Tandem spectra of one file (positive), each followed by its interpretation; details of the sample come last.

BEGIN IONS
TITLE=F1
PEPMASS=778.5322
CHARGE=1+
595.4686 100
146.9816 59 C2H5NaO4P+
573.4865 28 C37H65O4+
719.4603 21 C39H69NaO8P+ (loss of C3H9N)
184.0731 13
778.5330 6 C42H78NNaO8P+ (precursor)
463.2211 5 C23H37NaO6P+
313.2733 4
441.2372 2
185.0768 2
163.1480 1
500.3123 1
END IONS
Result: Best ion formula, uncertain: C42H78NNaO8P+. tR 1061 s.

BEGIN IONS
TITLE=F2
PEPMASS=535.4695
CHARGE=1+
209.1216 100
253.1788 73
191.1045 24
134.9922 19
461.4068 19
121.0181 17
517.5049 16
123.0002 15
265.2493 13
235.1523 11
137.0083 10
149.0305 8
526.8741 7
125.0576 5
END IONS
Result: Composition C34H63O4+; not identified further. A better scan would help confirm this. tR 1068 s.

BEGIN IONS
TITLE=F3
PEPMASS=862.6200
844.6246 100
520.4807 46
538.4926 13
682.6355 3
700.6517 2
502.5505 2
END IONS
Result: Composition C46H88NO13+; not identified further. A better scan would help confirm this. Some main peaks are unassigned, so the spectrum may be mixed. tR 1080 s.

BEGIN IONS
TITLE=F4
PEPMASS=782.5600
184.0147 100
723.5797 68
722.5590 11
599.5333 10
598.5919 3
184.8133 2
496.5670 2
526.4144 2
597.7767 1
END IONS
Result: Best ion formula, uncertain: C42H82NNaO8P+. A better scan would help confirm this. tR 1127 s.

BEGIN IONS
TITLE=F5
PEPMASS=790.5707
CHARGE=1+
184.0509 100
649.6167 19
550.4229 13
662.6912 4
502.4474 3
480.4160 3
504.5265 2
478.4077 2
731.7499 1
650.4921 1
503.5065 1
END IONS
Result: Best ion formula, uncertain: C46H81NO7P+. A better scan would help confirm this. tR 1132 s.

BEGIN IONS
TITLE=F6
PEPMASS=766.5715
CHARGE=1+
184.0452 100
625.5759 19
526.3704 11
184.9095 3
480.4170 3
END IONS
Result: Best ion formula, uncertain: C44H81NO7P+. A better scan would help confirm this. tR 1158 s.

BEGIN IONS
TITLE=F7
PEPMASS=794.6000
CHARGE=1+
184.0388 100 C11H6NO2+
735.5761 57
611.5774 12
736.5329 12
184.9221 5
612.5791 3
508.4551 1
END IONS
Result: Best ion formula, uncertain: C46H85NO7P+. A better scan would help confirm this. tR 1181 s.

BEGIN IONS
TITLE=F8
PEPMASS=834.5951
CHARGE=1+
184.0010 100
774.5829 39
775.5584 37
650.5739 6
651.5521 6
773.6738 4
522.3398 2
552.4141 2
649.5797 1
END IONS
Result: Best ion formula, uncertain: C48H85NO8P+. A better scan would help confirm this. tR 1182 s.

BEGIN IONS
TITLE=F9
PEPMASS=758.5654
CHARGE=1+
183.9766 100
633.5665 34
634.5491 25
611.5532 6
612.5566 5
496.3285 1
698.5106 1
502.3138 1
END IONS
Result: Probably PC 34:2, C42H80NO8P, as [M+H]+. tR 1185 s.

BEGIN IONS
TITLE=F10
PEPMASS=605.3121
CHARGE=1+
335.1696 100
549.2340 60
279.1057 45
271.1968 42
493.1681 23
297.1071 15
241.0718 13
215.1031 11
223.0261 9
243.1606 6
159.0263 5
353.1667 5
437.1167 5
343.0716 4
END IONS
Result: Composition C33H51O6P2+; not identified further. A better scan would help confirm this. tR 1199 s.

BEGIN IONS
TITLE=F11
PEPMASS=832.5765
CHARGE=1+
649.5152 100
146.9814 40 C2H5NaO4P+
773.5070 17 C43H75NaO8P+ (loss of C3H9N)
627.5330 15 C41H71O4+
341.3040 7 C21H41O3+
650.5213 6
832.5809 5 C46H84NNaO8P+ (precursor)
489.2364 4 C25H39NaO6P+
469.2673 2
203.1789 1
END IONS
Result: Tentatively the lipid PC 38:4 (C46H84NO8P, [M+Na]+). tR 1223 s.

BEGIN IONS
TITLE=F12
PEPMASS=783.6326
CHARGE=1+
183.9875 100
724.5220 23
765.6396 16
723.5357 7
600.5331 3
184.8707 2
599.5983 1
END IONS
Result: Best ion formula, uncertain: C45H88N2O6P+. A better scan would help confirm this. tR 1230 s.

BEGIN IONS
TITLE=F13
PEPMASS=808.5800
625.5145 100
146.9814 59 C2H5NaO4P+
749.5062 56 C41H75NaO8P+ (loss of C3H9N)
603.5328 32 C39H71O4+
808.5802 30 C44H84NNaO8P+ (precursor)
184.0728 28
465.2361 3
524.3087 1
506.3591 1
END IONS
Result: Best ion formula, uncertain: C44H84NNaO8P+. tR 1249 s.

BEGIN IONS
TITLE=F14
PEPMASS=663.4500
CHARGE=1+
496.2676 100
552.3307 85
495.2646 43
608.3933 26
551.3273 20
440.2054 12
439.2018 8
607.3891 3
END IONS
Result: [M+H]+ of C42H63O4P, probably Tris(2,4-di-tert-butylphenyl)phosphate, CC(C)(C)c1ccc(OP(=O)(Oc2ccc(C(C)(C)C)cc2C(C)(C)C)Oc2ccc(C(C)(C)C)cc2C(C)(C)C)c(C(C)(C)C)c1. Some main peaks are unassigned, so the spectrum may be mixed. tR 1251 s.

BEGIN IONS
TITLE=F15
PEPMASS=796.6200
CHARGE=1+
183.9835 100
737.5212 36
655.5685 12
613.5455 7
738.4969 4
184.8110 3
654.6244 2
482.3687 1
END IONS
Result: Best ion formula, uncertain: C46H87NO7P+. A better scan would help confirm this. Some main peaks are unassigned, so the spectrum may be mixed. tR 1255 s.

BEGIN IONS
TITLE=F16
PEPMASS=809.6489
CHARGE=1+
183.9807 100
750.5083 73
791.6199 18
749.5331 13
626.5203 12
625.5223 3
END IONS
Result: Best ion formula, uncertain: C47H90N2O6P+. A better scan would help confirm this. tR 1257 s.

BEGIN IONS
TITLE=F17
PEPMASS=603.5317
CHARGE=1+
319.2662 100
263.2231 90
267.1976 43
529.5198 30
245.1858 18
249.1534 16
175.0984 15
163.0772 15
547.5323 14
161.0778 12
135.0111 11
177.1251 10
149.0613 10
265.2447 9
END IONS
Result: Best ion formula, uncertain: C39H71O4+. tR 1260 s.

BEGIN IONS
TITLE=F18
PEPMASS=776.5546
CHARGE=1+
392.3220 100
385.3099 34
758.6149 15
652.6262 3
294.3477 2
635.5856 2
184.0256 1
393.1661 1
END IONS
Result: Composition C45H79NO7P+; not identified further. A better scan would help confirm this. tR 1273 s.

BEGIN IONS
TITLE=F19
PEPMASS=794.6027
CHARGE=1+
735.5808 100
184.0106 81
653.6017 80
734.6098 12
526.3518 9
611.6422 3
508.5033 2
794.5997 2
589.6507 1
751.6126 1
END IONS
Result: Best ion formula, uncertain: C46H85NO7P+. A better scan would help confirm this. Some main peaks are unassigned, so the spectrum may be mixed. tR 1283 s.

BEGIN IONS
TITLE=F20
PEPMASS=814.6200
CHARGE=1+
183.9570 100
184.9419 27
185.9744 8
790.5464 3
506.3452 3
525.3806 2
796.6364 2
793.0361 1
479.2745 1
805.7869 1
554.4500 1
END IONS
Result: Best ion formula, uncertain: C46H87NO8P+. The selected precursor is its M+2 isotope peak. tR 1295 s.

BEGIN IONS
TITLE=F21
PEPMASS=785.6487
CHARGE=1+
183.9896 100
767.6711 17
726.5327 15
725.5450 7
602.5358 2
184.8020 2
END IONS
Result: Best ion formula, uncertain: C45H90N2O6P+. A better scan would help confirm this. tR 1301 s.

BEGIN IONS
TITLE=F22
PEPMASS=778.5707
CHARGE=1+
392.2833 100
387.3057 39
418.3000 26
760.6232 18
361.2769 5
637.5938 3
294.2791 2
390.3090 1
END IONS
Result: Best ion formula, uncertain: C45H81NO7P+. A better scan would help confirm this. tR 1303 s.

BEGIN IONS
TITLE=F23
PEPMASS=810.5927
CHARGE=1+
146.9815 100 C2H5NaO4P+
627.5305 70 C39H72NaO4+ (loss of C5H14NO4P)
184.0730 66
605.5494 45 C39H73O4+
628.5342 26
751.5225 23 C41H77NaO8P+ (loss of C3H9N)
606.5524 16
810.5966 9 C44H86NNaO8P+ (precursor)
752.5271 9
467.2525 6 C23H41NaO6P+
265.2521 3
124.9996 2
469.2677 2
185.0766 2
END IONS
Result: Composition C44H86NNaO8P+; not identified further. A better scan would help confirm this. tR 1307 s.

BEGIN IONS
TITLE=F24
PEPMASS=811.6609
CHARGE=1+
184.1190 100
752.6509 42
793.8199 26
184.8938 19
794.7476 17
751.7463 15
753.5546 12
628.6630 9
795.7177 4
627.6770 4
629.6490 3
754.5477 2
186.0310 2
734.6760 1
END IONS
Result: Composition C47H92N2O6P+; not identified further. A better scan would help confirm this. tR 1312 s.

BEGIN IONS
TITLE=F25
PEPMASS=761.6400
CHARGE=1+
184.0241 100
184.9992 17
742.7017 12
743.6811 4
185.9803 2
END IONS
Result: Best ion formula, uncertain: C43H88N2O6P+. The selected precursor is its M+2 isotope peak. tR 1316 s.

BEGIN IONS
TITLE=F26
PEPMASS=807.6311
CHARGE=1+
624.5676 100
748.5604 30 C42H80NNaO6P+ (loss of C3H9N)
625.5709 19
146.9815 14 C2H5NaO4P+
749.5644 6
584.5757 3
602.5869 2
807.6332 2 C45H89N2NaO6P+ (precursor)
184.0730 2
END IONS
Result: Tentatively the lipid SM 40:2;O2 (C45H89N2O6P, [M+Na]+). tR 1323 s.

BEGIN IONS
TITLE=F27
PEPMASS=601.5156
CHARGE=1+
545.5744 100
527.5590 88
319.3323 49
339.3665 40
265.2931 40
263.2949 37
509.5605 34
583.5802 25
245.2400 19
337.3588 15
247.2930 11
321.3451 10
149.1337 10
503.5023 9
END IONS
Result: Best ion formula, uncertain: C39H69O4+. A better scan would help confirm this. Some main peaks are unassigned, so the spectrum may be mixed. tR 1334 s.

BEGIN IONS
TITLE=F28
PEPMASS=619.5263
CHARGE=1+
619.5281 100 C39H71O5+ (precursor)
527.4814 59 C36H63O2+ (loss of C3H8O3)
545.4919 58 C36H65O3+ (loss of C3H6O2)
601.5179 47 C39H69O4+ (loss of H2O)
95.0851 19 C7H11+
109.1008 17 C8H13+
97.1007 12 C7H13+
135.1166 12 C10H15+
123.1166 12 C9H15+
121.1009 12 C9H13+
509.4708 9 C36H61O+ (loss of C3H10O4)
263.2365 9 C18H31O+
149.1322 8 C11H17+
337.2731 7 C21H37O3+
END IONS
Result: Ion C39H71O5+, likely [M+H]+ of C39H70O5; structure open. tR 1337 s.

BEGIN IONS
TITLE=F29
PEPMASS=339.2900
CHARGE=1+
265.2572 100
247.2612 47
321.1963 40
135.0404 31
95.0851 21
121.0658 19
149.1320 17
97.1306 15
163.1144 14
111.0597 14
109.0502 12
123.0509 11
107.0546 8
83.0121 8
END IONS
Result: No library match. No confident formula. Small ions: 149.1320 C11H17+, 109.0502 C4H5N4+, 95.0851 C7H11+, 83.0121 C4H3O2+. tR 1342 s.

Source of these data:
Instrument: LTQ Velos ETD
Preparation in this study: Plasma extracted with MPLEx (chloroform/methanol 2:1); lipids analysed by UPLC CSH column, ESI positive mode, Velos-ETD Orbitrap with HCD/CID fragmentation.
Sample: run type: pooled QC; method: LC-MS/MS lipidomics, positive mode
Data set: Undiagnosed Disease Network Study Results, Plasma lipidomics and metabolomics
